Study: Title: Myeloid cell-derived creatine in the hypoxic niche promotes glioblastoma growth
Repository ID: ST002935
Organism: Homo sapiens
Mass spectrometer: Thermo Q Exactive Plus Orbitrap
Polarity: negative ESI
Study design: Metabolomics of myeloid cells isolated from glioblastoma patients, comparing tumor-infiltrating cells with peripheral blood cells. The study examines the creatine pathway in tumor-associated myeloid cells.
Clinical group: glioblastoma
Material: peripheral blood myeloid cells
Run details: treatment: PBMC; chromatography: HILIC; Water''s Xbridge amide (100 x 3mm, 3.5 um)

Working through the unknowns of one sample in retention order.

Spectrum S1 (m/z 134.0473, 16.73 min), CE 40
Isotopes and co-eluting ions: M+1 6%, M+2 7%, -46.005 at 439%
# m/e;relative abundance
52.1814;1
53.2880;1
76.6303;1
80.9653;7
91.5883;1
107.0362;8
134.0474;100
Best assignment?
Composition C5H4N5-; not identified further.

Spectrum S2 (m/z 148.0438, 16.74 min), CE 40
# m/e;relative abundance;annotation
70.0298;48;C3H4NO- (loss of C2H6OS)
86.0255;28;C3H4NO2- (loss of C2H6S)
88.0408;43;C3H6NO2- (loss of C2H4S)
120.0666;100;
What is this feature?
Composition C5H10NO2S-; not identified further.

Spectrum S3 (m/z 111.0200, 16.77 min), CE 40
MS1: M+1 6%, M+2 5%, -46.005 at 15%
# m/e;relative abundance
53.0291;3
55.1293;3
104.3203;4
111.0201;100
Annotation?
Composition C4H3N2O2-; not identified further. A better scan would help confirm this.

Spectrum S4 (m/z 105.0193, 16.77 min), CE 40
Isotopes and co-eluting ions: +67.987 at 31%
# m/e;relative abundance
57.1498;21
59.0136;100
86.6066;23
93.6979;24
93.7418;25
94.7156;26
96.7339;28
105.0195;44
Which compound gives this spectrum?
Composition C3H5O4-; not identified further. A better scan would help confirm this. Much of the strong signal is not assigned to this ion.

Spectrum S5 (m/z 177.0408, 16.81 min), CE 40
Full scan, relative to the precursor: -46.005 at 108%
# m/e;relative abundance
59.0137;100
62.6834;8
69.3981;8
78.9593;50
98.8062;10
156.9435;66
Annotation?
Tentative composition C6H9O6-. Much of the strong signal is not assigned to this ion.

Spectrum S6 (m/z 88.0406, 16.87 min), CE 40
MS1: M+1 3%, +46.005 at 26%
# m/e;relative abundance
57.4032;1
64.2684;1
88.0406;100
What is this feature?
Composition C3H6NO2-; not identified further. Possibly formed in the source.

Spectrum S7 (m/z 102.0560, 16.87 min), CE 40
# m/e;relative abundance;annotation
59.0136;19;C2H3O2- (loss of C2H5N)
78.0542;17;
102.0560;100;C4H8NO2- precursor
What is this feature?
Likely formula C4H9NO2 ([M-H]-, ion C4H8NO2-). A better scan would help confirm this. The spectrum may be mixed.

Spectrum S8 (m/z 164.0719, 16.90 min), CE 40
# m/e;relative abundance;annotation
60.9456;4;
72.0091;16;C2H2NO2- (loss of C7H8)
80.9657;7;
121.0296;100;C7H5O2- (loss of C2H5N)
123.9468;6;
147.0449;41;C9H7O2- (loss of NH3)
164.0714;28;C9H10NO2- precursor
Which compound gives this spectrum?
Tentatively Phenylalanine, NC(Cc1ccccc1)C(=O)O (C9H11NO2, [M-H]-).
Ranked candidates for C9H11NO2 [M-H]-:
Phenylalanine, NC(Cc1ccccc1)C(=O)O (0.54)
not listed (0.46)

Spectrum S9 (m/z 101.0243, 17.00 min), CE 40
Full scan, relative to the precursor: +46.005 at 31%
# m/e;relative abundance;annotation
57.0342;14;C3H5O- (loss of CO2)
59.0137;100;C2H3O2- (loss of C2H2O)
73.0297;19;C3H5O2- (loss of CO)
91.7046;10;
What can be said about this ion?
Composition C4H5O3-; not identified further.

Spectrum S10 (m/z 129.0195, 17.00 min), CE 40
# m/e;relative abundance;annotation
85.0297;100;C4H5O2- (loss of CO2)
90.1095;31;
122.8306;32;
129.0194;29;C5H5O4- precursor
Identity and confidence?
Likely formula C5H6O4 ([M-H]-, ion C5H5O4-). The spectrum may be mixed.
Ranked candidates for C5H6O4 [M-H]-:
Itaconic acid, C=C(CC(=O)O)C(=O)O (0.36)
Citraconic acid, CC(=CC(=O)O)C(=O)O (0.05)
not listed (0.59)

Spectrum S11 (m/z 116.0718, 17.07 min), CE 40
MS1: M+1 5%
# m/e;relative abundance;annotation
59.0137;100;C2H3O2- (loss of C3H7N)
72.0091;3;
74.0248;3;
Which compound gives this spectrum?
Composition C5H10NO2-; not identified further.

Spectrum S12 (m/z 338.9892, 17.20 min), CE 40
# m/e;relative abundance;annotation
57.0564;9;
59.0136;16;C2H3O2-
78.9592;27;O3P-
96.9694;100;H2O4P-
223.9228;13;
335.0144;12;
Annotation?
Likely formula C6H14O12P2 ([M-H]-, ion C6H13O12P2-).
Ranked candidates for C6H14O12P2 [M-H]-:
1,6-di-O-phosphono-fructose, O=C(COP(=O)(O)O)C(O)C(O)C(O)COP(=O)(O)O (0.23)
Fosfructose, O=P(O)(O)OCC1OC(O)(COP(=O)(O)O)C(O)C1O (0.11)
Glucose-1,6-diphosphate, O=P(O)(O)OCC1OC(OP(=O)(O)O)C(O)C(O)C1O (0.09)
Fructose 2,6-bisphosphate, O=P(O)(O)OCC1OC(CO)(OP(=O)(O)O)C(O)C1O (0.05)
not listed (0.52)

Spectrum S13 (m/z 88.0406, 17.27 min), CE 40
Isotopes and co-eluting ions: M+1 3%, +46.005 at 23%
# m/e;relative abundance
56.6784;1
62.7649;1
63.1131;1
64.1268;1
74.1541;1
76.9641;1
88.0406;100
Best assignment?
Composition C3H6NO2-; not identified further. A better scan would help confirm this.

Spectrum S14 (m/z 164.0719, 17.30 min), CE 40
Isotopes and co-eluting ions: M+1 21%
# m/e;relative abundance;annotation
72.0090;11;C2H2NO2- (loss of C7H8)
121.0294;100;C7H5O2- (loss of C2H5N)
127.0032;4;
147.0452;40;C9H7O2- (loss of NH3)
164.0717;20;C9H10NO2- precursor
What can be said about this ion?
Tentatively Phenylalanine, NC(Cc1ccccc1)C(=O)O (C9H11NO2, [M-H]-).
Ranked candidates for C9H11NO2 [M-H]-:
Phenylalanine, NC(Cc1ccccc1)C(=O)O (0.54)
not listed (0.46)

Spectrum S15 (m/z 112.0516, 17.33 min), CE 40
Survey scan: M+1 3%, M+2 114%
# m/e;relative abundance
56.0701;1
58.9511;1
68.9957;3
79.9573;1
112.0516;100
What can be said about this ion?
Tentative composition C4H6N3O-.

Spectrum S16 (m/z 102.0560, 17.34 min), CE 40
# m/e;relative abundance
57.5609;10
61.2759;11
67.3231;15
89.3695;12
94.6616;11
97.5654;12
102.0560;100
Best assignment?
Composition C4H8NO2-; not identified further. A better scan would help confirm this. The spectrum may be mixed.

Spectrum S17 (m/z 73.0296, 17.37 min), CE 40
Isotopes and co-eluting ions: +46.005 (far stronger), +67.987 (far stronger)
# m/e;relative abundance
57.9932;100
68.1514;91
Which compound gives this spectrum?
Tentative composition C3H5O2-. Possibly formed in the source. Much of the strong signal is not assigned to this ion.

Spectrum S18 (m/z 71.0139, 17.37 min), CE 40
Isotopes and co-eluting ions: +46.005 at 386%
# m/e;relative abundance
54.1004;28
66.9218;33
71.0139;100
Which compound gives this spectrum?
Composition C3H3O2-; not identified further. Possibly formed in the source.

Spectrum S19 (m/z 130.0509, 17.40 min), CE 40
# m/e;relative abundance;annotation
58.0069;11;
58.0295;13;C2H4NO- (loss of C3H4O2)
62.0400;11;
74.0246;15;C2H4NO2- (loss of C3H4O)
86.0615;19;C4H8NO- (loss of CO2)
88.0406;100;C3H6NO2- (loss of C2H2O)
112.0403;14;C5H6NO2- (loss of H2O)
130.0507;52;C5H8NO3- precursor
What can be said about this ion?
Composition C5H8NO3-; not identified further. A better scan would help confirm this. The spectrum may be mixed.

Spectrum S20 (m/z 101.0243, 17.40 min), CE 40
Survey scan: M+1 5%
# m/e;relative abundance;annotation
53.7668;8;
55.2689;9;
57.0344;21;C3H5O- (loss of CO2)
59.0138;100;C2H3O2- (loss of C2H2O)
61.8913;9;
67.6540;15;
68.1630;9;
85.2747;10;
99.2303;10;
Best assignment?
Tentative composition C4H5O3-.

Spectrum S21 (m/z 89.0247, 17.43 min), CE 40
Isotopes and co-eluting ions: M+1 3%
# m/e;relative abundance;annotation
71.0137;2;C3H3O2- (loss of H2O)
83.5264;2;
89.0246;100;C3H5O3- precursor
Best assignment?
Likely formula C3H6O3 ([M-H]-, ion C3H5O3-). A better scan would help confirm this.
Ranked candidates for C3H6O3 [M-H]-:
Lactic acid, CC(O)C(=O)O (0.30)
Glyceraldehyde, O=CC(O)CO (0.21)
not listed (0.49)

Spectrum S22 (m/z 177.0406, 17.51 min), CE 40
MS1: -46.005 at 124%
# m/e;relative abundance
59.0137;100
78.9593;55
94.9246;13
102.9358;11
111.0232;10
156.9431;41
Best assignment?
Tentative composition C6H9O6-. Much of the strong signal is not assigned to this ion.

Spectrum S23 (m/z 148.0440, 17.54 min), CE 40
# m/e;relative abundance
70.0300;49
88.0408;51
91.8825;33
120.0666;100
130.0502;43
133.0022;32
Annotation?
Tentative composition C5H10NO2S-. A better scan would help confirm this. Much of the strong signal is not assigned to this ion.

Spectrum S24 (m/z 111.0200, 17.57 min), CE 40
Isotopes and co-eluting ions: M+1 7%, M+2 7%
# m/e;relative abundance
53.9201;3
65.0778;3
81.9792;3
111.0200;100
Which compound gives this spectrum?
Tentative composition C4H3N2O2-.

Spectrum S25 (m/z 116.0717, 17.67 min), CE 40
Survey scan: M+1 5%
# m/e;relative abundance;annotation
59.0137;100;C2H3O2- (loss of C3H7N)
72.0092;3;
74.0249;3;
What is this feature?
Composition C5H10NO2-; not identified further.
